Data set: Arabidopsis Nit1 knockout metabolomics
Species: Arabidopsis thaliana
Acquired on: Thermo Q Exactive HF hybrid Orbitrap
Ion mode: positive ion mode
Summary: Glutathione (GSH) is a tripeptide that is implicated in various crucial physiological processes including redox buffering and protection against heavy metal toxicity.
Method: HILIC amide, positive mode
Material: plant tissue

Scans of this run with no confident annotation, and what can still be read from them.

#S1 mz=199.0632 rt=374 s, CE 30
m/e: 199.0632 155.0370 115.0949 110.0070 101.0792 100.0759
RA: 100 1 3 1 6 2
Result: The ion is C6H13FNO3S+. What was isolated is the M+1 isotope of that ion.

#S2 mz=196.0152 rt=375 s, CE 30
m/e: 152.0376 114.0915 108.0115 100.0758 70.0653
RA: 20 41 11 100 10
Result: No confident formula. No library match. The spectrum may be mixed.

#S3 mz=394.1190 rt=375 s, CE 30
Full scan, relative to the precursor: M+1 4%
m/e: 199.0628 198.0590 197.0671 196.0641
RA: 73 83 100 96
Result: No confident formula. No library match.

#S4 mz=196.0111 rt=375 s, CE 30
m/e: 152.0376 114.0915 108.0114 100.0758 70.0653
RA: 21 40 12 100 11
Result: No confident formula. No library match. The spectrum may be mixed.

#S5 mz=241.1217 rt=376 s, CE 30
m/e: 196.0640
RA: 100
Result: The ion is C8H21N2O4S+. This scan alone may not settle the call. (p = 0.92).
Assigned peaks: 196.0640 C6H14NO4S+ (C2H7N lost)

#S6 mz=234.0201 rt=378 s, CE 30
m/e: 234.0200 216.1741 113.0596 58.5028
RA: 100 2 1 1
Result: Best ion formula, uncertain: C6H13KNO4S+. This ion alone may not settle the call.

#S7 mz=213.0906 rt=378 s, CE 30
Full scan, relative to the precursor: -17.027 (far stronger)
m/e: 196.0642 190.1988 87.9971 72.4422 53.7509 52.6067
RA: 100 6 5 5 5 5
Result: Best ion formula, uncertain: C6H17N2O4S+. (p = 0.76).
Chance of each structure for C6H13NO4S [M+NH4]+: MES, O=S(=O)(O)CCN1CCOCC1, p=0.30; none of these, p=0.70
Assigned peaks: 196.0642 C6H14NO4S+ (NH3 lost)

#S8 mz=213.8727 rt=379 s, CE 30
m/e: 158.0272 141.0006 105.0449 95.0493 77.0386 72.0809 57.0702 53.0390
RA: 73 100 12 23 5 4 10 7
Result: No confident formula. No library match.

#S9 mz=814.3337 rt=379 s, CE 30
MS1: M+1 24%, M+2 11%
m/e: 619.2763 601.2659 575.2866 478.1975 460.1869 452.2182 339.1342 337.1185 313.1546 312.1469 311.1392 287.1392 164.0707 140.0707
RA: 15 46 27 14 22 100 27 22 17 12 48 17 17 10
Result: Fragments with one fitting formula: 140.0707 C7H10NO2+. No confident formula. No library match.

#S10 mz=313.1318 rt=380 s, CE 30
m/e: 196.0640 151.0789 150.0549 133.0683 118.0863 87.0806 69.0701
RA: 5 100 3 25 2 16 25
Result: C12H25O7S+; most likely C12H24O7S as [M+H]+. No structure assigned. (p = 0.76).
Chance of each structure for C12H24O7S [M+H]+: C[S+]([O-])CCCCCOC1OC(CO)C(O)C(O)C1O (in silico), p=0.14; none of these, p=0.86
Assigned peaks: 69.0701 C5H9+; 87.0806 C5H11O+; 133.0683 C6H13OS+; 151.0789 C6H15O2S+

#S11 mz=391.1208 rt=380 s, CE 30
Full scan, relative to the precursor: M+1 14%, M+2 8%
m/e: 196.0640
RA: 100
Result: Likely MES, O=S(=O)(O)CCN1CCOCC1 (C6H13NO4S, [2M+H]+). This ion alone may not settle the call. (p = 0.88).
Assigned peaks: 196.0640 C6H14NO4S+

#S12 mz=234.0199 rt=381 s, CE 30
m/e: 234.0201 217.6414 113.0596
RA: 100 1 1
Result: Best structure, with high confidence: MES, O=S(=O)(O)CCN1CCOCC1 (C6H13NO4S, [M+K]+). This ion alone may not settle the call. (p = 0.93).
Assigned peaks: 113.0596 C6H9O2+; 234.0201 precursor

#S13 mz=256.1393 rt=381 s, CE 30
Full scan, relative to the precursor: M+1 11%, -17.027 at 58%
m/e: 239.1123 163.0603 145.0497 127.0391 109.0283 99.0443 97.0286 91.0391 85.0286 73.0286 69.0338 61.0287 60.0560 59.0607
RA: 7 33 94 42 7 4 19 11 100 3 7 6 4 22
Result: [M+NH4]+ of C9H18O7; a weak lead is 2-Hydroxypropyl beta-D-glucopyranoside, CC(O)COC1OC(CO)C(O)C(O)C1O or something close to it. Class: Organooxygen compounds. (p = 0.54).
Chance of each structure for C9H18O7 [M+NH4]+: 2-Hydroxypropyl beta-D-glucopyranoside, CC(O)COC1OC(CO)C(O)C(O)C1O, p=0.24; none of these, p=0.76
Assigned peaks: 61.0287 C2H5O2+; 69.0338 C4H5O+; 85.0286 C4H5O2+; 91.0391 C3H7O3+; 97.0286 C5H5O2+; 109.0283 C6H5O2+; 127.0391 C6H7O3+; 145.0497 C6H9O4+; 163.0603 C6H11O5+ (C3H11NO2 lost); 239.1123 C9H19O7+ (NH3 lost)

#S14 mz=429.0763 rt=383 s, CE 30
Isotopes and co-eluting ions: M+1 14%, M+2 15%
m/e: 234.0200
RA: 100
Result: Best ion formula, uncertain: C12H26KN2O8S2+. This ion alone may not settle the call. (p = 0.80).
Assigned peaks: 234.0200 C6H13KNO4S+

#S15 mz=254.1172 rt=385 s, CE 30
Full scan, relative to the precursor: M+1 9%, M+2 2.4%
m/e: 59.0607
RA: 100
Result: Best ion formula, uncertain: C8H20N3O4S+. This scan alone may not settle the call. (p = 0.79).
Assigned peaks: 59.0607 C2H7N2+
